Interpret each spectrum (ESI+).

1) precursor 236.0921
(236.0918, 100) C12H14NO4+ (precursor), (194.0815, 33) C10H12NO3+, (159.0921, 30), (219.1152, 23), (218.0821, 16) C12H12NO3+, (190.0867, 16) C11H12NO2+, (108.0446, 15) C6H6NO+, (219.0790, 14), (208.0990, 14), (195.1125, 14), (105.0706, 14) C8H9+, (177.0666, 13), (192.0660, 13) C10H10NO3+, (81.0705, 12) C6H9+, (196.0616, 12) C9H10NO4+, (176.0710, 12) C10H10NO2+, (90.9772, 11), (111.0448, 11) C6H7O2+, (134.0602, 11) C8H8NO+, (208.1168, 11), (85.0291, 11) C4H5O2+, (178.0500, 10) C9H8NO3+, (122.0599, 9) C7H8NO+, (218.1018, 9), (147.0800, 9), (106.0655, 8) C7H8N+, (180.1912, 8), (93.0708, 8) C7H9+
Interpretation: Tentative composition C12H14NO4+. (p = 0.84). RT = 23.5 min

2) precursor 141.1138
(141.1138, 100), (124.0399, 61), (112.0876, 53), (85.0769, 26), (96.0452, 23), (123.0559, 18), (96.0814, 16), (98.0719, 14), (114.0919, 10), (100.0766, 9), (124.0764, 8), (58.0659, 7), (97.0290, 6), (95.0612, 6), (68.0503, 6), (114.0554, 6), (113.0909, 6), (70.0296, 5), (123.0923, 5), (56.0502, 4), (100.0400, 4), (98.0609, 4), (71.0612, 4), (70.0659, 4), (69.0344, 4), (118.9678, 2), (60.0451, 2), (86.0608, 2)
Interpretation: Ion C6H13N4+, likely [M+H]+ of C6H12N4; structure open. RT = 23.6 min

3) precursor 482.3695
(227.2012, 100) C14H27O2+, (228.2048, 17), (89.0605, 12) C4H9O2+, (283.1758, 7) C12H27O7+, (465.3417, 6), (133.0864, 5) C6H13O3+, (57.0708, 4) C4H9+, (466.3453, 3), (71.0864, 3), (95.0863, 2), (482.3636, 2), (85.1020, 2), (177.1126, 1), (109.1019, 1), (83.0863, 1), (81.0705, 1)
Interpretation: [M+NH4]+ of C24H48O8; probably CCCCCCCCCCCC(=O)OCCOCCOCCOCCOCCOCCO or a near isomer. (p = 0.76). RT = 23.6 min.
Ranked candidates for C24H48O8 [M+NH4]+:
CCCCCCCCCCCC(=O)OCCOCCOCCOCCOCCOCCO: 76%
other: 24%

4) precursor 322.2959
(89.0605, 100), (151.0968, 83) C6H15O4+, (305.2705, 69) C17H37O4+, (57.0708, 41) C4H9+, (90.9774, 39), (71.0863, 34) C5H11+, (133.0864, 25), (306.2729, 25), (85.1017, 20) C6H13+, (95.0860, 19) C7H11+, (277.2185, 10), (93.0705, 9) C7H9+, (109.1021, 8) C8H13+, (107.0704, 8) C4H11O3+, (81.0706, 8) C6H9+, (69.0706, 7) C5H9+, (107.0860, 7) C8H11+, (90.0640, 7), (97.1019, 6) C7H13+, (121.1019, 6) C9H13+, (79.0547, 6) C6H7+, (73.0655, 5) C4H9O+, (217.8997, 5), (83.0861, 5) C6H11+, (128.8734, 5), (297.3264, 5), (67.0549, 5) C5H7+
Interpretation: Tentatively 2-[2-(2-undecoxyethoxy)ethoxy]ethanol, CCCCCCCCCCCOCCOCCOCCO or a related isomer (C17H36O4, [M+NH4]+). (p = 0.63). RT = 23.7 min.
Ranked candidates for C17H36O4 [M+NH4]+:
2-[2-(2-undecoxyethoxy)ethoxy]ethanol, CCCCCCCCCCCOCCOCCOCCO: 63%
2-[2-[2-(8-methyldecoxy)ethoxy]ethoxy]ethanol, CCC(C)CCCCCCCOCCOCCOCCO: 3%
other: 34%

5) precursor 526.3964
(227.2012, 100) C14H27O2+, (89.0605, 17) C4H9O2+, (228.2048, 14), (327.2021, 10), (509.3682, 8), (133.0865, 7) C6H13O3+, (526.3913, 5), (57.0708, 4) C4H9+, (510.3701, 3), (71.0864, 3), (177.1128, 2), (95.0863, 2), (85.1019, 1), (81.0704, 1), (109.1016, 1), (328.2047, 1)
Interpretation: [M+NH4]+ of C26H52O9; probably CCCCCCCCCCCC(=O)OCCOCCOCCOCCOCCOCCOCCO or a near isomer. (p = 0.74). RT = 23.5 min.
Ranked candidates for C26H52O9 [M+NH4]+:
CCCCCCCCCCCC(=O)OCCOCCOCCOCCOCCOCCOCCO: 74%
other: 26%

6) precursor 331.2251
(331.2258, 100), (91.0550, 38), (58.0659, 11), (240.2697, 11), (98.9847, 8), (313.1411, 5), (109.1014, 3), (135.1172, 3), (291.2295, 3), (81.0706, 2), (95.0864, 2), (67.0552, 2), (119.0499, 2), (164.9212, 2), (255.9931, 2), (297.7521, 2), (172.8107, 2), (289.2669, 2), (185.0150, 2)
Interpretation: By mass alone: 135.1172 C10H15+, 109.1014 C8H13+, 95.0864 C7H11+, 91.0550 C7H7+, 81.0706 C6H9+, 58.0659 C3H8N+. RT = 23.5 min

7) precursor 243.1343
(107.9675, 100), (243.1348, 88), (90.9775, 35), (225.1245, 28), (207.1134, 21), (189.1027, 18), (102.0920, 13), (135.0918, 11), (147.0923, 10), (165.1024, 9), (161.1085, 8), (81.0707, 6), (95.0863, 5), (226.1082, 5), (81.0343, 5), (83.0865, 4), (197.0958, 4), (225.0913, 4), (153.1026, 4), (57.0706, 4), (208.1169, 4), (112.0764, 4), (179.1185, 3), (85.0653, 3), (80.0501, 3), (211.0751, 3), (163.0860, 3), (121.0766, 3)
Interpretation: Tentative composition C11H19N2O4+. RT = 23.7 min

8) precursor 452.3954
(239.1496, 100) C10H23O6+, (89.0605, 83), (133.0863, 31), (227.2008, 15), (240.1521, 14), (435.3689, 6), (71.0863, 5) C5H11+, (57.0707, 5) C4H9+, (195.1220, 5), (239.1271, 5), (317.1967, 5), (90.9773, 3), (107.0711, 3), (155.0707, 3), (293.8099, 3), (145.1224, 3), (177.1126, 3), (228.2039, 3), (151.0967, 3), (434.3365, 3), (163.1339, 3), (114.0923, 3), (244.1796, 2), (61.0607, 2)
Interpretation: [M+NH4]+ of C24H50O6; probably CCCCCCCCCCCCCCOCCOCCOCCOCCOCCO or a near isomer. (p = 0.73). RT = 23.6 min.
Ranked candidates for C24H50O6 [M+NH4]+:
CCCCCCCCCCCCCCOCCOCCOCCOCCOCCO: 73%
other: 27%

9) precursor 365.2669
(365.2673, 100) C20H38NaO4+ (precursor), (89.0606, 29), (349.2948, 18), (195.1233, 14), (227.2012, 13) C14H27O2+, (88.0765, 8), (151.0969, 6) C6H15O4+, (57.0707, 6) C4H9+, (298.2376, 6), (71.0864, 5) C5H11+, (81.0706, 5) C6H9+, (109.1021, 4) C8H13+, (85.1021, 4) C6H13+, (167.9426, 4), (97.1017, 3) C7H13+, (55.0551, 3) C4H7+, (170.2226, 3)
Interpretation: Tentative composition C20H38NaO4+. (p = 0.51). RT = 23.6 min

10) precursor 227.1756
(90.9774, 100), (100.1128, 56) C6H14N+, (227.1759, 52) C12H23N2O2+ (precursor), (95.0862, 16) C7H11+, (209.1661, 12) C12H21N2O+, (83.0862, 11) C6H11+, (109.1017, 10) C8H13+, (81.0706, 8) C6H9+, (96.0817, 8) C6H10N+, (57.0706, 7) C4H9+, (96.0448, 7) C5H6NO+, (114.0918, 6) C6H12NO+, (186.0761, 6), (158.9645, 6), (67.0549, 6) C5H7+, (163.0865, 6), (69.0706, 5) C5H9+, (191.0818, 5), (91.9805, 5), (164.0708, 5), (55.0551, 5) C4H7+, (97.1017, 5) C7H13+, (114.9618, 5), (101.1161, 5), (168.0659, 3), (175.1484, 3), (209.0928, 3), (150.0552, 3)
Interpretation: Tentative composition C12H23N2O2+. (p = 0.58). RT = 23.6 min

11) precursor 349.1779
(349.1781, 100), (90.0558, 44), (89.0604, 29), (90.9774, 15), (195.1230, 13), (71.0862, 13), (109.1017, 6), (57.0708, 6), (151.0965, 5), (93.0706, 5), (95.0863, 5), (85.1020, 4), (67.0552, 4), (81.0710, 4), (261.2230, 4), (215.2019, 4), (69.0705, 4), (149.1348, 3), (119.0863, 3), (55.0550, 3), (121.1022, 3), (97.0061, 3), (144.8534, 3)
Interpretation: By mass alone: 121.1022 C9H13+, 119.0863 C9H11+, 109.1017 C8H13+, 95.0863 C7H11+, 93.0706 C7H9+, 90.0558 C3H8NO2+, 89.0604 C4H9O2+, 85.1020 C6H13+, 71.0862 C5H11+, 69.0705 C5H9+, 55.0550 C4H7+. RT = 23.5 min

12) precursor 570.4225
(227.2012, 100) C14H27O2+, (89.0604, 18) C4H9O2+, (228.2045, 13), (570.4214, 9) C28H60NO10+ (precursor), (553.3953, 8), (133.0865, 7) C6H13O3+, (371.2289, 5) C16H35O9+, (57.0708, 4) C4H9+, (71.0865, 3), (554.3995, 3), (85.1019, 2), (95.0861, 2), (177.1127, 2)
Interpretation: [M+NH4]+ of C28H56O10; probably CCCCCCCCCCCC(=O)OCCOCCOCCOCCOCCOCCOCCOCCO or a near isomer. (p = 0.76). RT = 23.5 min.
Ranked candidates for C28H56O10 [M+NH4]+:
CCCCCCCCCCCC(=O)OCCOCCOCCOCCOCCOCCOCCOCCO: 76%
other: 24%

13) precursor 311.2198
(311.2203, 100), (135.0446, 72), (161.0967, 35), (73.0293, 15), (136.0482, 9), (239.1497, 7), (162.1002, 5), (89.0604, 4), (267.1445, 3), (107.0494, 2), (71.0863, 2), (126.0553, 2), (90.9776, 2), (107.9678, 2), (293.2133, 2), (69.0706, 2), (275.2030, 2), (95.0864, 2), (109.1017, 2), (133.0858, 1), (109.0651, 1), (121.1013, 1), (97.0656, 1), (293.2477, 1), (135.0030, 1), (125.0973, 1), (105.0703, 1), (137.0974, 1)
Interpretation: Ion C16H32NaO4+, likely [M+Na]+ of C16H32O4; structure open. RT = 23.6 min

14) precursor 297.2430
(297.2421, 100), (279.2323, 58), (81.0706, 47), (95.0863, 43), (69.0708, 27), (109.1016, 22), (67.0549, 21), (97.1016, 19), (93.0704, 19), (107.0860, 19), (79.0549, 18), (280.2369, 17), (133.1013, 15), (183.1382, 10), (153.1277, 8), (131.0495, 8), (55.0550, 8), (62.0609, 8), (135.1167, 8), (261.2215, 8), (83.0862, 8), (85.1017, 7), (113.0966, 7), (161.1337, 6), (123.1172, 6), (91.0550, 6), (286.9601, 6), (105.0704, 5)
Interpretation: Precursor loses H2O to 279.2323. By mass alone: 123.1172 C9H15+, 113.0966 C7H13O+, 109.1016 C8H13+, 107.0860 C8H11+, 97.1016 C7H13+, 95.0863 C7H11+, 93.0704 C7H9+, 91.0550 C7H7+, 85.1017 C6H13+, 83.0862 C6H11+, 81.0706 C6H9+, 79.0549 C6H7+, 67.0549 C5H7+. RT = 23.6 min

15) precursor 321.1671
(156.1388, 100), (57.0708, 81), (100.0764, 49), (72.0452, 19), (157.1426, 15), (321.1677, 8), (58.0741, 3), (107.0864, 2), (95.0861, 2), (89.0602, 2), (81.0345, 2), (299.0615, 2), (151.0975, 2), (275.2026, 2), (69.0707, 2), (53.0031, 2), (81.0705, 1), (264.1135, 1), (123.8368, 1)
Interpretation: By mass alone: 156.1388 C9H18NO+, 100.0764 C5H10NO+, 72.0452 C3H6NO+. RT = 23.6 min

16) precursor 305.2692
(89.0605, 100), (151.0970, 53) C6H15O4+, (71.0864, 44) C5H11+, (219.1751, 41), (57.0709, 37) C4H9+, (133.0863, 24), (85.1020, 21) C6H13+, (107.0709, 10) C4H11O3+, (305.2704, 6) C17H37O4+ (precursor), (90.0638, 3), (95.0860, 2), (99.1175, 2), (97.1018, 2), (73.0658, 2), (91.0550, 2), (203.1437, 2), (53.0031, 2), (109.1020, 2), (137.1325, 1), (72.0897, 1), (82.9900, 1), (121.1017, 1), (90.9770, 1), (59.0498, 1), (69.0707, 1), (201.9484, 1), (58.0742, 1), (55.0551, 1)
Interpretation: Tentatively 2-[2-(2-undecoxyethoxy)ethoxy]ethanol, CCCCCCCCCCCOCCOCCOCCO or a related isomer (C17H36O4, [M+H]+). Likely class: Organooxygen compounds. (p = 0.70). RT = 23.7 min.
Ranked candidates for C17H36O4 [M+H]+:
2-[2-(2-undecoxyethoxy)ethoxy]ethanol, CCCCCCCCCCCOCCOCCOCCO: 70%
2-[2-[2-(2-methyldecoxy)ethoxy]ethoxy]ethanol, CCCCCCCCC(C)COCCOCCOCCO: 4%
other: 26%

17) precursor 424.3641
(239.1495, 100) C10H23O6+, (89.0605, 75), (133.0864, 37), (407.3400, 22) C22H47O6+, (383.2040, 17), (57.0706, 13) C4H9+, (90.9776, 11), (384.2070, 7), (71.0862, 6) C5H11+, (107.0707, 6) C4H11O3+, (240.1524, 5), (408.3431, 5), (59.0501, 4) C3H7O+, (85.1019, 4) C6H13+, (382.3472, 4), (80.9483, 4), (177.1137, 3), (112.9354, 3), (69.0704, 3), (375.7896, 3), (205.9319, 3), (67.0555, 3), (54.9998, 3), (50.9587, 2)
Interpretation: [M+NH4]+ of C22H46O6; probably Laureth-5, CCCCCCCCCCCCOCCOCCOCCOCCOCCO or a near isomer. (p = 0.74). RT = 23.6 min.
Ranked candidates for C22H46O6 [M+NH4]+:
Laureth-5, CCCCCCCCCCCCOCCOCCOCCOCCOCCO: 23%
CCCCCCCCCCC(C)OCCOCCOCCOCCOCCO: 17%
CCCCCCCCCC(CC)OCCOCCOCCOCCOCCO: 9%
CCCCCCCC(CCCC)OCCOCCOCCOCCOCCO: 4%
other: 47%

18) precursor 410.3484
(239.1496, 100) C10H23O6+, (89.0605, 80), (80.9485, 44), (216.9231, 31), (133.0867, 31), (90.9773, 22), (393.3205, 15), (151.0970, 12) C6H15O4+, (95.0864, 6) C7H11+, (85.1018, 6) C6H13+, (107.0708, 5) C4H11O3+, (71.0862, 5) C5H11+, (195.1233, 5) C8H19O5+, (226.9527, 5), (316.3324, 4), (57.0708, 4) C4H9+, (274.1017, 4), (407.2157, 4), (248.8591, 3), (75.0195, 3), (384.8871, 3), (69.8990, 3)
Interpretation: Tentatively 2-[2-[2-[2-(2-undecoxyethoxy)ethoxy]ethoxy]ethoxy]ethanol, CCCCCCCCCCCOCCOCCOCCOCCOCCO or a related isomer (C21H44O6, [M+NH4]+). (p = 0.60). RT = 23.5 min.
Ranked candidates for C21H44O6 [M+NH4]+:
2-[2-[2-[2-(2-undecoxyethoxy)ethoxy]ethoxy]ethoxy]ethanol, CCCCCCCCCCCOCCOCCOCCOCCOCCO: 60%
CC(C)CCCCCCCCOCCOCCOCCOCCOCCO: 5%
other: 35%

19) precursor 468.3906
(89.0605, 100), (283.1760, 70) C12H27O7+, (133.0864, 45), (451.3644, 25) C24H51O7+, (468.3904, 14) C24H54NO7+ (precursor), (177.1126, 13), (284.1793, 10), (71.0864, 10) C5H11+, (57.0707, 9) C4H9+, (85.1020, 5) C6H13+, (59.0500, 4) C3H7O+, (128.9541, 4), (239.1499, 4), (452.3704, 4), (227.2005, 3), (137.1345, 3), (134.0399, 2)
Interpretation: Tentatively Hexaethylene glycol monododecyl ether, CCCCCCCCCCCCOCCOCCOCCOCCOCCOCCO or a related isomer (C24H50O7, [M+NH4]+). (p = 0.52). RT = 23.6 min.
Ranked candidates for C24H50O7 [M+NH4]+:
Hexaethylene glycol monododecyl ether, CCCCCCCCCCCCOCCOCCOCCOCCOCCOCCO: 38%
other: 62%

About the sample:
Species: Cyrtopodium glutiniferum
Mass spectrometer: Q Exactive Plus
Preparation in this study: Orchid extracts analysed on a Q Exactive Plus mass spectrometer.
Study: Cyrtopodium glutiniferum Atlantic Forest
